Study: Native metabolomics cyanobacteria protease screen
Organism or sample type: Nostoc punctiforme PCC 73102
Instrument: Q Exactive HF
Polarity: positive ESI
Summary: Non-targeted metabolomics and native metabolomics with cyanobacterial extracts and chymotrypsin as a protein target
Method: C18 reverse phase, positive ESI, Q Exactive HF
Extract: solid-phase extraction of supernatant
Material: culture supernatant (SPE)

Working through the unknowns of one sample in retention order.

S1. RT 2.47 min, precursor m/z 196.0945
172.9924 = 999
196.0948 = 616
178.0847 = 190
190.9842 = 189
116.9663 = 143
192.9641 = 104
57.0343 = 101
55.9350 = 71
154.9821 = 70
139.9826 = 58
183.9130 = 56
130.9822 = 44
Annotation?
Composition C8H15NNaO3+; not identified further. This ion alone may not settle the call. Some main peaks are unassigned, so the spectrum may be mixed.

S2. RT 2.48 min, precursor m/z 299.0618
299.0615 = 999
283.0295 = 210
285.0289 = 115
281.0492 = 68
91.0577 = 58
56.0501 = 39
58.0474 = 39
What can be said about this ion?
Reads as metal adduct ion.

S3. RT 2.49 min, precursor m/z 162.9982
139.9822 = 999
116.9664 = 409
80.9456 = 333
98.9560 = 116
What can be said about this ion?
Reads as inorganic or metal-containing ion.

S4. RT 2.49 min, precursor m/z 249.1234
249.1236 = 999 = precursor
231.1130 = 425 = C13H15N2O2+
185.1074 = 296 = C12H13N2+
213.1022 = 86 = C13H13N2O+
244.0270 = 52
231.1370 = 39
226.0164 = 31
224.8342 = 21
246.0731 = 20
220.8271 = 19
Identity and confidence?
C13H17N2O3+; most likely C13H16N2O3 as [M+H]+. No structure assigned.

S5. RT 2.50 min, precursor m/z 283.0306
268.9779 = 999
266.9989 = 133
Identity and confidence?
Reads as inorganic or metal-containing ion.

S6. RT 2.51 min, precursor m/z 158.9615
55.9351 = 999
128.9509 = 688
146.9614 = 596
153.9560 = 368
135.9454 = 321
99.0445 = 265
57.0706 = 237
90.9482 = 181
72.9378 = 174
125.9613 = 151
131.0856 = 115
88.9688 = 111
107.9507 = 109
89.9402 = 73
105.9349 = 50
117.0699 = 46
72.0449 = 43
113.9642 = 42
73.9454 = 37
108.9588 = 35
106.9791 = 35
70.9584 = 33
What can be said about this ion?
Reads as inorganic or metal-containing ion.

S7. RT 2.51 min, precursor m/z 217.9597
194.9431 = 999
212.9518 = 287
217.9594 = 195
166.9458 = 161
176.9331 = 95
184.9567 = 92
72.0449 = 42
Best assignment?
Reads as inorganic or metal-containing ion.

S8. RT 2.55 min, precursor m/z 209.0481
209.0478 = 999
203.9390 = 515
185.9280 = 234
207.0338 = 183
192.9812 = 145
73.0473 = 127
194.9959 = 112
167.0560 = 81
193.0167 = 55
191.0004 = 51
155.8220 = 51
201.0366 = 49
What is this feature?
Reads as inorganic or metal-containing ion. This scan alone may not settle the call.

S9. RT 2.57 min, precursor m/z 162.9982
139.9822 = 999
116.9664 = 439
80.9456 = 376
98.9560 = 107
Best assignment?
Reads as inorganic or metal-containing ion.

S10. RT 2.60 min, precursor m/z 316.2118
102.0917 = 999 = C5H12NO+
123.1171 = 216 = C9H15+
316.2119 = 133 = precursor
81.0703 = 92 = C6H9+
62.0605 = 67 = C2H8NO+
84.0811 = 55 = C5H10N+
115.0393 = 49 = C5H7O3+
128.1071 = 48 = C7H14NO+
221.1586 = 40
Identity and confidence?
C16H30NO5+; most likely C16H29NO5 as [M+H]+. No structure assigned. Likely class: Fatty Acyls.
Structure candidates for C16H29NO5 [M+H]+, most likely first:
- 0.11 COC(=O)CCC(=O)OCCN1C(C)(C)CC(O)CC1(C)C
- 0.03 CC1(C)CC(OC(=O)CCCC(=O)O)CC(C)(C)N1CCO (in silico)
- 0.03 COC(=O)CCC(=O)OC1CC(C)(C)N(CCO)C(C)(C)C1 (in silico)
- 0.83 none of these

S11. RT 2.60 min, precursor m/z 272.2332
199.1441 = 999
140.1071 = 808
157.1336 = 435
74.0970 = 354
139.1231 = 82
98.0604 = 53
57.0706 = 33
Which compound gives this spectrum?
Ranked ion formulas (unconfirmed): C14H30N3O2+ 0.83. The first would be C14H29N3O2 as [M+H]+. Assuming C14H30N3O2+: peaks explained: 199.1441 C10H19N2O2+, 157.1336 C8H17N2O+, 140.1071 C8H14NO+, 139.1231 C8H15N2+, 98.0604 C5H8NO+, 74.0970 C4H12N+. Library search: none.

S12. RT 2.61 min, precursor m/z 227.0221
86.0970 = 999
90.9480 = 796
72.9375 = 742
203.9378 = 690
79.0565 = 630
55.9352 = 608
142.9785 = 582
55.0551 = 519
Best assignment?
Reads as inorganic or metal-containing ion.

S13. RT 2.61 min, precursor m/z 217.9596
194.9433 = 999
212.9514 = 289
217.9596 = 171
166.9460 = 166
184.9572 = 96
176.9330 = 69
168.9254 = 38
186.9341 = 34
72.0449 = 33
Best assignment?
Reads as inorganic or metal-containing ion.

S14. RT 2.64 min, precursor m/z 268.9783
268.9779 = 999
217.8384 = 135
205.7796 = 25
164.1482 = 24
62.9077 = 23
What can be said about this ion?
Reads as inorganic or metal-containing ion.

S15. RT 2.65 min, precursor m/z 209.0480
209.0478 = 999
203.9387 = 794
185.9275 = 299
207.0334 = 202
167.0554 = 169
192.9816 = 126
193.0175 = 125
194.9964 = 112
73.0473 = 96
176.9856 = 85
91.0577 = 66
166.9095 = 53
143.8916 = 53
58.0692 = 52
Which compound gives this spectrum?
Reads as inorganic or metal-containing ion. This scan alone may not settle the call.

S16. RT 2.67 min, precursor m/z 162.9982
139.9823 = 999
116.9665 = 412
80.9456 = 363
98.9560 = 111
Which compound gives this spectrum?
Reads as inorganic or metal-containing ion.

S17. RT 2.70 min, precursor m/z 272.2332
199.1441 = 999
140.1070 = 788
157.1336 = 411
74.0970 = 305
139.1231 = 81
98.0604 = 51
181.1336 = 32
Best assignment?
Ranked ion formulas (unconfirmed): C14H30N3O2+ 0.83. The first would be C14H29N3O2 as [M+H]+. Assuming C14H30N3O2+: fragments: 199.1441 C10H19N2O2+, 157.1336 C8H17N2O+, 140.1070 C8H14NO+, 139.1231 C8H15N2+, 98.0604 C5H8NO+, 74.0970 C4H12N+. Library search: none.

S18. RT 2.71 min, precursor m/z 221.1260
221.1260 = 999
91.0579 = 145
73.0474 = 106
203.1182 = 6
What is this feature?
Composition C10H18N2NaO2+; not identified further. This ion alone may not settle the call.

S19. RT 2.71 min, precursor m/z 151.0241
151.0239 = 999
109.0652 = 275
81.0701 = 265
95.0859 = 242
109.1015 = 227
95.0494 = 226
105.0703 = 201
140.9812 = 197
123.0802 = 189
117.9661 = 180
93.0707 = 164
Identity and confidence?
Tentative composition C4H7O6+. May be an in-source fragment. Some main peaks are unassigned, so the spectrum may be mixed.
